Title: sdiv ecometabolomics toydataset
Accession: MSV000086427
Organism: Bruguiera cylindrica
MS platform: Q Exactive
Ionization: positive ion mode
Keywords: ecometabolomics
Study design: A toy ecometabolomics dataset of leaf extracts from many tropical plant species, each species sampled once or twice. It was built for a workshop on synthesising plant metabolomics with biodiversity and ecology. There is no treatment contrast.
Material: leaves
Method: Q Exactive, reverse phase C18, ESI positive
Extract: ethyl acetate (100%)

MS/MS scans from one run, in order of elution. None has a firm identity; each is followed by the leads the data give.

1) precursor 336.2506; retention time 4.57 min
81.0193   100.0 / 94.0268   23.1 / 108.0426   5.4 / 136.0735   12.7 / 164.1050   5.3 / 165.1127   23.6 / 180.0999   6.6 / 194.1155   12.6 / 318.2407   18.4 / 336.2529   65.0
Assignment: Ion C18H35NNaO3+, likely [M+Na]+ of C18H35NO3; structure open. Confidence 0.82.
Peaks:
m/z 94.0268 C3H5NNaO+
m/z 108.0426 C4H7NNaO+
m/z 136.0735 C6H11NNaO+
m/z 164.1050 C8H15NNaO+
m/z 180.0999 C8H15NNaO2+
m/z 194.1155 C9H17NNaO2+
m/z 318.2407 C18H33NNaO2+
m/z 336.2529 C18H35NNaO3+ precursor

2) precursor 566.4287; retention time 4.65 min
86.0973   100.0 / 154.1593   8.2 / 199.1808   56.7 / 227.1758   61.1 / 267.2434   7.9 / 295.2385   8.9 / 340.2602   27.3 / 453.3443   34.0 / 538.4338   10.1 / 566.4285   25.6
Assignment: [M+H]+ of C30H55N5O5; a weak lead is Viscumamide, CCC(C)C1NC(=O)C(CC(C)C)NC(=O)C(C(C)CC)NC(=O)C(CC(C)C)NC(=O)C(CC(C)C)NC1=O or something close to it. Likely class: Carboxylic acids and derivatives. Confidence 0.51.
Possible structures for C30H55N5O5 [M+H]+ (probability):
0.19 CC(C)CC1NC(=O)C(CC(C)C)NC(=O)C(CC(C)C)NC(=O)C(CC(C)C)NC(=O)C(CC(C)C)NC1=O
0.13 Viscumamide, CCC(C)C1NC(=O)C(CC(C)C)NC(=O)C(C(C)CC)NC(=O)C(CC(C)C)NC(=O)C(CC(C)C)NC1=O
0.07 Clavatustide C, CCC(C)C1NC(=O)C(CC(C)C)NC(=O)C(CC(C)C)NC(=O)C(CC(C)C)NC(=O)C(C(C)CC)NC1=O
0.07 Cyclo-(L-Ile-Leu-Leu-Leu-Leu), CCC(C)C1NC(=O)C(CC(C)C)NC(=O)C(CC(C)C)NC(=O)C(CC(C)C)NC(=O)C(CC(C)C)NC1=O
0.54 not listed
Peaks:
m/z 86.0973 C5H12N+
m/z 154.1593 C10H20N+
m/z 199.1808 C11H23N2O+
m/z 227.1758 C12H23N2O2+
m/z 267.2434 C16H31N2O+
m/z 295.2385 C17H31N2O2+
m/z 340.2602 C18H34N3O3+
m/z 453.3443 C24H45N4O4+
m/z 538.4338 C29H56N5O4+
m/z 566.4285 C30H56N5O5+ precursor

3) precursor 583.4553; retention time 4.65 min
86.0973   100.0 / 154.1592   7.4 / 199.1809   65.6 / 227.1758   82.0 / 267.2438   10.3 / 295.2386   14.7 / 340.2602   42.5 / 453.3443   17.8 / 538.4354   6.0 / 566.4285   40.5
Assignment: Ion formula probably C30H59N6O5+. Confidence 0.89.
Possible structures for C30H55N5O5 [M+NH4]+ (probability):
0.15 Viscumamide, CCC(C)C1NC(=O)C(CC(C)C)NC(=O)C(C(C)CC)NC(=O)C(CC(C)C)NC(=O)C(CC(C)C)NC1=O
0.05 CC(C)CC1NC(=O)C(CC(C)C)NC(=O)C(CC(C)C)NC(=O)C(CC(C)C)NC(=O)C(CC(C)C)NC1=O
0.80 not listed
Peaks:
m/z 86.0973 C5H12N+
m/z 154.1592 C10H20N+
m/z 199.1809 C11H23N2O+
m/z 227.1758 C12H23N2O2+
m/z 267.2438 C16H31N2O+
m/z 295.2386 C17H31N2O2+
m/z 340.2602 C18H34N3O3+
m/z 453.3443 C24H45N4O4+
m/z 538.4354 C29H56N5O4+
m/z 566.4285 C30H56N5O5+

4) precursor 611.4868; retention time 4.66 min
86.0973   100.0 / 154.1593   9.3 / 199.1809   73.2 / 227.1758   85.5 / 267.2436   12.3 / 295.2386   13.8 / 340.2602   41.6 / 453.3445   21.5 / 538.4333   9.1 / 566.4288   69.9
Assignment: Precursor loses C2H7N to 566.4288. By mass alone: 154.1593 C10H20N+, 86.0973 C5H12N+.

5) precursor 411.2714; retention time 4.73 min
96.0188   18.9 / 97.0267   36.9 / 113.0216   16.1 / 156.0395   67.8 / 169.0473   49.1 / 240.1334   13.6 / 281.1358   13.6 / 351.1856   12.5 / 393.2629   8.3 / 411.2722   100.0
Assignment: Ion C21H40NaO6+, likely [M+Na]+ of C21H40O6; structure open. Confidence 0.86.
Peaks:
m/z 97.0267 C3H6NaO2+
m/z 113.0216 C3H6NaO3+
m/z 169.0473 C6H10NaO4+
m/z 281.1358 C13H22NaO5+
m/z 393.2629 C21H38NaO5+
m/z 411.2722 C21H40NaO6+ precursor

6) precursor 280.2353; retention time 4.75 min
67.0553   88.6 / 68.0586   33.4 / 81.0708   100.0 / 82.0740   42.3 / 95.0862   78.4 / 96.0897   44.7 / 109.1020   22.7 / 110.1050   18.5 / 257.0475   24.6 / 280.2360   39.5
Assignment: Ion formula C18H31O2+; adduct and structure open. Likely class: Fatty Acyls. The selected precursor is its M+1 isotope peak. Confidence 0.98.

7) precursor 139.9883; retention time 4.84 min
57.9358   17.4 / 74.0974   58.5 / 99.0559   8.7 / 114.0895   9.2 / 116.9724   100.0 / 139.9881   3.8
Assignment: Likely inorganic or metal-containing ion. A better scan would help confirm this. Confidence 0.77.

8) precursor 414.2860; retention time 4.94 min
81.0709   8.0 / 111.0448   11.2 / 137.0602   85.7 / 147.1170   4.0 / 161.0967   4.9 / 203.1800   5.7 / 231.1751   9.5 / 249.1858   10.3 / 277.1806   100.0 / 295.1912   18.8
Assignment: Ion formula probably C22H40NO6+. A better scan would help confirm this. Confidence 0.75.
Peaks:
m/z 81.0709 C6H9+
m/z 111.0448 C6H7O2+
m/z 137.0602 C8H9O2+
m/z 161.0967 C11H13O+
m/z 203.1800 C15H23+
m/z 249.1858 C16H25O2+
m/z 295.1912 C17H27O4+

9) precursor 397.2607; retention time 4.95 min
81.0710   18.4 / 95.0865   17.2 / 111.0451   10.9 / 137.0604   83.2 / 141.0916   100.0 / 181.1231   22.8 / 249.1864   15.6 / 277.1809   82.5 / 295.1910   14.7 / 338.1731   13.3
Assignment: Ion C22H37O6+, likely [M+H]+ of C22H36O6; structure open. Confidence 0.77.
Peaks:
m/z 81.0710 C6H9+
m/z 95.0865 C7H11+
m/z 111.0451 C6H7O2+
m/z 137.0604 C8H9O2+
m/z 141.0916 C8H13O2+
m/z 181.1231 C11H17O2+
m/z 249.1864 C16H25O2+
m/z 277.1809 C17H25O3+
m/z 295.1910 C17H27O4+

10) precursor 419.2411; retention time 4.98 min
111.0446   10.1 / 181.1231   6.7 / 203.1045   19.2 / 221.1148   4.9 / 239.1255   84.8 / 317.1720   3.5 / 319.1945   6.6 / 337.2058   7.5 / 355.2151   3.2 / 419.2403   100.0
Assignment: Ion formula probably C22H36NaO6+. Confidence 0.60.
Peaks:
m/z 111.0446 C6H7O2+
m/z 181.1231 C11H17O2+
m/z 203.1045 C11H16NaO2+
m/z 221.1148 C11H18NaO3+
m/z 239.1255 C11H20NaO4+
m/z 317.1720 C17H26NaO4+
m/z 419.2403 C22H36NaO6+ precursor

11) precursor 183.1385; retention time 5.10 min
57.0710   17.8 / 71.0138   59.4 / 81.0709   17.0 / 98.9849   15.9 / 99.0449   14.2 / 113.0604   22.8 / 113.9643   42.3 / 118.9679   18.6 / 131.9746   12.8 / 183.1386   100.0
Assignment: Ion C11H19O2+, likely [M+H]+ of C11H18O2; structure open. Confidence 0.77.
Peaks:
m/z 57.0710 C4H9+
m/z 71.0138 C3H3O2+
m/z 81.0709 C6H9+
m/z 99.0449 C5H7O2+
m/z 113.0604 C6H9O2+
m/z 183.1386 C11H19O2+ precursor

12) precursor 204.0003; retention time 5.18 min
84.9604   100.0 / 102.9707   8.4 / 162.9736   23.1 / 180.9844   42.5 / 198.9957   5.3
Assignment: Likely inorganic or metal-containing ion. Confidence 0.80.

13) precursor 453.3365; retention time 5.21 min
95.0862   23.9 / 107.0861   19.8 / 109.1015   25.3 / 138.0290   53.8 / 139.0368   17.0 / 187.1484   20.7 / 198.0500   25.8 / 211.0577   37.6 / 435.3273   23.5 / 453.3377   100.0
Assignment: Ion formula probably C30H45O3+. Confidence 0.63.
Peaks:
m/z 95.0862 C7H11+
m/z 107.0861 C8H11+
m/z 109.1015 C8H13+
m/z 187.1484 C14H19+
m/z 435.3273 C30H43O2+
m/z 453.3377 C30H45O3+ precursor

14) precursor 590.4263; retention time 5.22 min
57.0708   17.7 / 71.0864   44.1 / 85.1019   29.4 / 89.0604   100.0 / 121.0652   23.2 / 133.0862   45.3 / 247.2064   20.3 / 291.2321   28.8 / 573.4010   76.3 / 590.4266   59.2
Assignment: [M+NH4]+ of C31H56O9; a weak lead is CCCCCCCCCc1ccc(OCCOCCOCCOCCOCCOCCOCCOCCO)cc1 or something close to it. Likely class: Phenol ethers. Confidence 0.52.
Possible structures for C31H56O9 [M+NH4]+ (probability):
0.42 CCCCCCCCCc1ccc(OCCOCCOCCOCCOCCOCCOCCOCCO)cc1
0.07 CCCCCCC(C)(C)c1ccc(OCCOCCOCCOCCOCCOCCOCCOCCO)cc1
0.03 CCC(C)CCC(CC)c1ccc(OCCOCCOCCOCCOCCOCCOCCOCCO)cc1
0.48 not listed
Peaks:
m/z 57.0708 C4H9+
m/z 71.0864 C5H11+
m/z 85.1019 C6H13+
m/z 121.0652 C8H9O+
m/z 247.2064 C17H27O+
m/z 291.2321 C19H31O2+
m/z 573.4010 C31H57O9+
m/z 590.4266 C31H60NO9+ precursor

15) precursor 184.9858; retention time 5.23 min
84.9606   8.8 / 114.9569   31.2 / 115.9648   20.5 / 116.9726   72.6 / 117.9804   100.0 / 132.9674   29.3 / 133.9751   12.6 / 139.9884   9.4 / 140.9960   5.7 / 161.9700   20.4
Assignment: Likely inorganic or metal-containing ion. Confidence 0.80.
